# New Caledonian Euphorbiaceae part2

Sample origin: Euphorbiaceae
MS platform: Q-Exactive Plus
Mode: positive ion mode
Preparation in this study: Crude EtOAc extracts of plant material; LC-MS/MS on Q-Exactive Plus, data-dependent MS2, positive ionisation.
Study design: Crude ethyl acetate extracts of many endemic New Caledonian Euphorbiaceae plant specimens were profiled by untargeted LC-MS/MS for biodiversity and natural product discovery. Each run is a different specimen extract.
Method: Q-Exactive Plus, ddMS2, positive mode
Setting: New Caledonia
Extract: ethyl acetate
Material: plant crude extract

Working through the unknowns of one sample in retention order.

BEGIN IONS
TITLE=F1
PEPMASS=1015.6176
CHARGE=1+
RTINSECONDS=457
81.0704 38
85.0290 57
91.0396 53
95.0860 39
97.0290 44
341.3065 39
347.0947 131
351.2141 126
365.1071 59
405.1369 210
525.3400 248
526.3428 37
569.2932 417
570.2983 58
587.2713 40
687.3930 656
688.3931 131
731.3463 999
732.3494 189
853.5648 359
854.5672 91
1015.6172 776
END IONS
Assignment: By mass alone: 91.0396 C3H7O3+, 85.0290 C4H5O2+.

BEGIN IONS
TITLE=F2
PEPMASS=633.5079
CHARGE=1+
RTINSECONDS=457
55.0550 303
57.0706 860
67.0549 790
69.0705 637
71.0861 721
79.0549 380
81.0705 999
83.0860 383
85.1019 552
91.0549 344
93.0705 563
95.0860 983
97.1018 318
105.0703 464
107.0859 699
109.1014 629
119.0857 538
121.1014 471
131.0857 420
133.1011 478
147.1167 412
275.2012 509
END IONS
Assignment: By mass alone: 147.1167 C11H15+, 131.0857 C10H11+, 119.0857 C9H11+, 109.1014 C8H13+, 107.0859 C8H11+, 105.0703 C8H9+, 97.1018 C7H13+, 95.0860 C7H11+, 93.0705 C7H9+, 91.0549 C7H7+, 85.1019 C6H13+, 83.0860 C6H11+, 81.0705 C6H9+, 79.0549 C6H7+, 71.0861 C5H11+, 69.0705 C5H9+, 67.0549 C5H7+. Often a marker: 91.0549 (benzyl or tropylium); isomers are possible.

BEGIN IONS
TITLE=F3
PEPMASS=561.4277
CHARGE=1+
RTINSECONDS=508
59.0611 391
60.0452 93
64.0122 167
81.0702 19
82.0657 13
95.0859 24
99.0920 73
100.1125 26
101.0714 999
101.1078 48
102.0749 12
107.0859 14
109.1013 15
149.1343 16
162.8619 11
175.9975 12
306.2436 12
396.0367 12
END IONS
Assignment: By mass alone: 101.0714 C4H9N2O+, 99.0920 C5H11N2+.
